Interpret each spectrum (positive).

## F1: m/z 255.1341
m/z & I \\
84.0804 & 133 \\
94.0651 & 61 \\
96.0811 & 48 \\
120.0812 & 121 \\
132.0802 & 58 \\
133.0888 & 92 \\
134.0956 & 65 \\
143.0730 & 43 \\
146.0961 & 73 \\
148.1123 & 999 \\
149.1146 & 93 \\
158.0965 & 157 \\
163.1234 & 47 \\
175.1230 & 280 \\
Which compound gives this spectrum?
C12H19N2O4+; most likely C12H18N2O4 as [M+H]+. No structure assigned. It comes off at 171 s.
Peak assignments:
- m/z 175.1230 C11H15N2+ loss of CH4O4
- m/z 163.1234 C10H15N2+ loss of C2H4O4
- m/z 158.0965 C11H12N+ loss of CH7NO4
- m/z 148.1123 C10H14N+ loss of C2H5NO4
- m/z 146.0961 C10H12N+ loss of C2H7NO4
- m/z 132.0802 C9H10N+ loss of C3H9NO4
- m/z 120.0812 C8H10N+ loss of C4H9NO4
- m/z 96.0811 C6H10N+ loss of C6H9NO4
- m/z 94.0651 C6H8N+ loss of C6H11NO4
- m/z 84.0804 C5H10N+ loss of C7H9NO4
Candidates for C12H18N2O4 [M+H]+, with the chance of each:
- pyrraline, NC(CCCCn1c(C=O)ccc1CO)C(=O)O: 0.30
- not listed: 0.70

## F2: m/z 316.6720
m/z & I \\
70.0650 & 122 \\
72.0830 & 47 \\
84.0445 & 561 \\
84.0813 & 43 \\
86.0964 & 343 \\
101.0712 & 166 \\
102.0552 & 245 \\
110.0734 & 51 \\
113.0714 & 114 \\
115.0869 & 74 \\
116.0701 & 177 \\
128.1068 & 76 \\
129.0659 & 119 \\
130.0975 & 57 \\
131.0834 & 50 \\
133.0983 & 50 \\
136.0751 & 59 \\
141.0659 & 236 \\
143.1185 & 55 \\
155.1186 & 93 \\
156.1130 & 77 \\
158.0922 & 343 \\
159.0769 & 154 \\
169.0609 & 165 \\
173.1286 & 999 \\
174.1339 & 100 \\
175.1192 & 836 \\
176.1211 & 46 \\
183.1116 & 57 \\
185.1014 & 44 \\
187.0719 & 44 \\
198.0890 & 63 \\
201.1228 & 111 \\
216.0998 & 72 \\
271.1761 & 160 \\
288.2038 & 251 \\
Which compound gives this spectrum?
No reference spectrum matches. No confident formula. Small ions: 115.0869 C5H11N2O+, 113.0714 C5H9N2O+, 102.0552 C4H8NO2+, 101.0712 C4H9N2O+, 86.0964 C5H12N+, 84.0445 C4H6NO+, 70.0650 C4H8N+. Possible markers: 86.0964 (leucine or isoleucine immonium), 84.0445 (glutamate or glutamine fragment). It comes off at 172 s.

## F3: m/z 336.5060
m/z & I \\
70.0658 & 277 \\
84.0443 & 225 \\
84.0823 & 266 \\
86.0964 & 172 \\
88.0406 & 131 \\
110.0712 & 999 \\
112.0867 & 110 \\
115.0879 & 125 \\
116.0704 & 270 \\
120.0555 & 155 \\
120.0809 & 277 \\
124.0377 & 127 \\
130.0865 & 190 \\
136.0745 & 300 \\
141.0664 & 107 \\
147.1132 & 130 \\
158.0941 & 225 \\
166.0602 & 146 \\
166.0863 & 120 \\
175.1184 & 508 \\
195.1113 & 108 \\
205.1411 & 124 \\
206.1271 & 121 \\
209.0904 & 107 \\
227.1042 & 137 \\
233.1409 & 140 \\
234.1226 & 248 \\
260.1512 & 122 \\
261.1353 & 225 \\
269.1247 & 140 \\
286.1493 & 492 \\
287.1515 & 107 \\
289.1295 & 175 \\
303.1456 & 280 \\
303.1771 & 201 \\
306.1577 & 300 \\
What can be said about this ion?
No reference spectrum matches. No confident formula. Small ions: 130.0865 C6H12NO2+, 120.0809 C8H10N+, 120.0555 C6H6N3+, 116.0704 C5H10NO2+, 112.0867 C5H10N3+, 110.0712 C5H8N3+, 86.0964 C5H12N+, 84.0443 C4H6NO+, 70.0658 C4H8N+. Possible markers: 120.0809 (phenylalanine immonium), 110.0712 (histidine immonium), 86.0964 (leucine or isoleucine immonium). It comes off at 174 s.

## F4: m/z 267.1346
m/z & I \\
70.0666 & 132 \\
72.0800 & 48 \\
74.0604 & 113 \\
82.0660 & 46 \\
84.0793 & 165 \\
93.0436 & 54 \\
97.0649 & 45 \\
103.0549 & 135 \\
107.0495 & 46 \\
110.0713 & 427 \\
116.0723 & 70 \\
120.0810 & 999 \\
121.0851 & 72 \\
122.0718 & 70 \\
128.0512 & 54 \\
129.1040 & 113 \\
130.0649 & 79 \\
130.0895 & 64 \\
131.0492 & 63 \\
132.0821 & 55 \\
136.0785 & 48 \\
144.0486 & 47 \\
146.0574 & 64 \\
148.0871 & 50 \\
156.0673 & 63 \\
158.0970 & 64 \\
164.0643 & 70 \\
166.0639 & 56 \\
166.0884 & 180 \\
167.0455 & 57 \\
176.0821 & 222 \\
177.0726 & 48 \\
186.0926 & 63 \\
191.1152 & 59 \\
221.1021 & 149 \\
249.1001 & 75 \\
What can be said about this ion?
Tentatively H-Thr-Phe-OH, CC(O)C(N)C(=O)NC(Cc1ccccc1)C(=O)O or a related isomer (C13H18N2O4, [M+H]+). It comes off at 174 s.

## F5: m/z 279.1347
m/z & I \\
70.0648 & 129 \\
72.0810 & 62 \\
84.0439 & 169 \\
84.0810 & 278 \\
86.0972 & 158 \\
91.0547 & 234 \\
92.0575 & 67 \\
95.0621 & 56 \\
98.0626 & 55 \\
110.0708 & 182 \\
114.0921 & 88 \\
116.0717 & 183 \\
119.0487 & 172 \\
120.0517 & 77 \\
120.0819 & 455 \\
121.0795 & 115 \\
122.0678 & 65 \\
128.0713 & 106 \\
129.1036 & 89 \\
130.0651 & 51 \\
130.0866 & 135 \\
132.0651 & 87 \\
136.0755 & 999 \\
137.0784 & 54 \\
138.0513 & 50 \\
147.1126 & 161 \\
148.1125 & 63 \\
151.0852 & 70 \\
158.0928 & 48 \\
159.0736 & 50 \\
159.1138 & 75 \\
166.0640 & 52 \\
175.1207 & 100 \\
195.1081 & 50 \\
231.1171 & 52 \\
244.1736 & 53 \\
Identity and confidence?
Tentatively tyrosyl-proline, NC(Cc1ccc(O)cc1)C(=O)N1CCCC1C(=O)O or a related isomer (C14H18N2O4, [M+H]+). Likely class: Carboxylic acids and derivatives. It comes off at 174 s.
Peak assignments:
- m/z 159.1138 C7H15N2O2+ loss of C7H4O2
- m/z 148.1125 C10H14N+ loss of C4H5NO4
- m/z 147.1126 C6H15N2O2+ loss of C8H4O2
- m/z 136.0755 C8H10NO+ loss of C6H9NO3
- m/z 132.0651 C5H10NO3+ loss of C9H9NO
- m/z 130.0866 C6H12NO2+ loss of C8H7NO2
- m/z 130.0651 C9H8N+ loss of C5H11NO4
- m/z 128.0713 C6H10NO2+ loss of C8H9NO2
- m/z 119.0487 C8H7O+ loss of C6H12N2O3
- m/z 116.0717 C5H10NO2+ loss of C9H9NO2
- m/z 114.0921 C6H12NO+ loss of C8H7NO3
- m/z 91.0547 C7H7+ loss of C7H12N2O4
- m/z 86.0972 C5H12N+ loss of C9H7NO4
- m/z 84.0810 C5H10N+ loss of C9H9NO4
- m/z 84.0439 C4H6NO+ loss of C10H13NO3
- m/z 72.0810 C4H10N+
- m/z 70.0648 C4H8N+
Candidates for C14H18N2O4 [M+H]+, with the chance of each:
- tyrosyl-proline, NC(Cc1ccc(O)cc1)C(=O)N1CCCC1C(=O)O: 0.17
- not listed: 0.83

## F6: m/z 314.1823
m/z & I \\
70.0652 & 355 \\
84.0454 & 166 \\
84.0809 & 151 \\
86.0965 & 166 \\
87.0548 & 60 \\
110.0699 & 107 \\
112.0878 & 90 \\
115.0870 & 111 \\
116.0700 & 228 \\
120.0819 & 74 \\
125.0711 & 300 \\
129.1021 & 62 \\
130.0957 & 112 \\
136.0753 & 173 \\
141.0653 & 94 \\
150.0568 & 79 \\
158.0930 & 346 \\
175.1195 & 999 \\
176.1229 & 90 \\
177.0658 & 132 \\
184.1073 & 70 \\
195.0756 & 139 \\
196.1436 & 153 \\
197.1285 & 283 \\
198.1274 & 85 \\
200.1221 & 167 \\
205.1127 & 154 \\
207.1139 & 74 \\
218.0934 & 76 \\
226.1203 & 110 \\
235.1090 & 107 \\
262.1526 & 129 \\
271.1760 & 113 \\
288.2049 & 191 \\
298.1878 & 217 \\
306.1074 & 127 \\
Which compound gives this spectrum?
Best ion formula, uncertain: C13H24N5O4+. The call may need more than this one scan. It comes off at 176 s.
Peak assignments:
- m/z 271.1760 C12H23N4O3+ loss of HNCO
- m/z 218.0934 C11H12N3O2+ loss of C2H12N2O2
- m/z 207.1139 C11H15N2O2+ loss of C2H9N3O2
- m/z 197.1285 C10H17N2O2+ loss of C3H7N3O2
- m/z 195.0756 C7H9N5O2+•
- m/z 184.1073 C8H14N3O2+ loss of C5H10N2O2
- m/z 175.1195 C6H15N4O2+ loss of C7H9NO2
- m/z 158.0930 C6H12N3O2+ loss of C7H12N2O2
- m/z 141.0653 C6H9N2O2+ loss of C7H15N3O2
- m/z 136.0753 C8H10NO+ loss of C5H14N4O3
- m/z 129.1021 C6H13N2O+ loss of C7H11N3O3
- m/z 125.0711 C6H9N2O+ loss of C7H15N3O3
- m/z 116.0700 C5H10NO2+ loss of C8H14N4O2
- m/z 115.0870 C5H11N2O+ loss of C8H13N3O3
- m/z 112.0878 C5H10N3+
- m/z 87.0548 C3H7N2O+
- m/z 86.0965 C5H12N+
- m/z 84.0809 C5H10N+
- m/z 84.0454 C4H6NO+
- m/z 70.0652 C4H8N+

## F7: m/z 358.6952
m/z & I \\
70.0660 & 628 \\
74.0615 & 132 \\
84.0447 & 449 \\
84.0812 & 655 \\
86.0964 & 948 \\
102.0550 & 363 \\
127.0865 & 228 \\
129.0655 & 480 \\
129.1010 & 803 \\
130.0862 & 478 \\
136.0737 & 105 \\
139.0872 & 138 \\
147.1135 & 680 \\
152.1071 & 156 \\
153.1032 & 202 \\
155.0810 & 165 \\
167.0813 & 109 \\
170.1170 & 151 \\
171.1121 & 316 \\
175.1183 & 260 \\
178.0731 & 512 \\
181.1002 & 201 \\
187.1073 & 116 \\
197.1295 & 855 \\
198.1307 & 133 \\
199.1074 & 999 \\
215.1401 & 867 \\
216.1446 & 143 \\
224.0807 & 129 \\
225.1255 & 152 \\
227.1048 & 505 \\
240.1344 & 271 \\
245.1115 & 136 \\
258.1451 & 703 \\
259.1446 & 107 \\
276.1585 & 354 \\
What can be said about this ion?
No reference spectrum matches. No confident formula. Small ions: 152.1071 C9H14NO+, 147.1135 C6H15N2O2+, 139.0872 C7H11N2O+, 130.0862 C6H12NO2+, 129.0655 C5H9N2O2+, 127.0865 C6H11N2O+, 102.0550 C4H8NO2+, 86.0964 C5H12N+, 84.0812 C5H10N+, 84.0447 C4H6NO+. Possible markers: 86.0964 (leucine or isoleucine immonium), 84.0812 (lysine or pipecolate immonium), 84.0447 (glutamate or glutamine fragment). It comes off at 178 s.

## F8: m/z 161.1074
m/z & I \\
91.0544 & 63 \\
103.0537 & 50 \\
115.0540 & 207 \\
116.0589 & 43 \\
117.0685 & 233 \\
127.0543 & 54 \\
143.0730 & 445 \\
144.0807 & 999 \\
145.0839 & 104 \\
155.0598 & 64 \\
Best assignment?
Likely Tryptamine, NCCc1c[nH]c2ccccc12 (C10H12N2, [M+H]+). Likely class: Indoles and derivatives. It comes off at 178 s.
Peak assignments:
- m/z 144.0807 C10H10N+ loss of NH3
- m/z 143.0730 C10H9N+•
- m/z 115.0540 C9H7+ loss of CH6N2
- m/z 103.0537 C8H7+ loss of C2H6N2
- m/z 91.0544 C7H7+ loss of C3H6N2
Candidates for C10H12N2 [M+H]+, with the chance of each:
- Tryptamine, NCCc1c[nH]c2ccccc12: 0.83
- not listed: 0.17

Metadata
Sample origin: Acinonyx jubatus
Acquired on: maXis
This injection: method: C18 positive ESI maXis; material: feces; health: healthy; treatment: original diet (Special Beef)
Project: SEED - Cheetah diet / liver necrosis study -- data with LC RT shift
